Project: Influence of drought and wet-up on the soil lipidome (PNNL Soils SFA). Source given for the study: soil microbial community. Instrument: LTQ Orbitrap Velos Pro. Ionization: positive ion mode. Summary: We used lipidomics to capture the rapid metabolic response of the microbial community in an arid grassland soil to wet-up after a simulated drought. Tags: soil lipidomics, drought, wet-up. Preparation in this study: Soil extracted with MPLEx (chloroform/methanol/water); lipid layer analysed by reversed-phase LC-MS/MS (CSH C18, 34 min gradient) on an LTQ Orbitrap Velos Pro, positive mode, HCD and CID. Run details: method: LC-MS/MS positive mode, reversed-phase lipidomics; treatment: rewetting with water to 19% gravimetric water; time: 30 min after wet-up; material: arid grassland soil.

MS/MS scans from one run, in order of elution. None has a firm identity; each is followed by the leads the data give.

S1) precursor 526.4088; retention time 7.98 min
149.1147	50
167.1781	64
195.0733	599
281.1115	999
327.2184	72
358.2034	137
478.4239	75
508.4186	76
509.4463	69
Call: Ion formula probably C30H56NO6+. This scan alone may not settle the call.

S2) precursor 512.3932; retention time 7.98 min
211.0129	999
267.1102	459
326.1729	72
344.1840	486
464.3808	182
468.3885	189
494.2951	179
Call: Ion formula probably C29H54NO6+. This scan alone may not settle the call.

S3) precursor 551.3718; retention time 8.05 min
135.1164	170	C10H15+
221.0802	94	C12H13O4+
275.1271	185	C16H19O4+
277.1425	109	C16H21O4+
293.1376	999	C16H21O5+
339.1944	120	C22H27O3+
341.1738	226	C21H25O4+
343.1895	133	C21H27O4+
357.2047	146	C22H29O4+ (loss of C13H22O)
359.1841	393	C21H27O5+ (loss of C14H24)
397.2365	157	C25H33O4+ (loss of C10H18O)
415.2466	178	C25H35O5+ (loss of C10H16)
427.2466	99	C26H35O5+ (loss of C9H16)
483.3093	215	C30H43O5+ (loss of C5H8)
Call: Ion formula probably C35H51O5+. Class: Prenol lipids. Estimated probability 0.76.
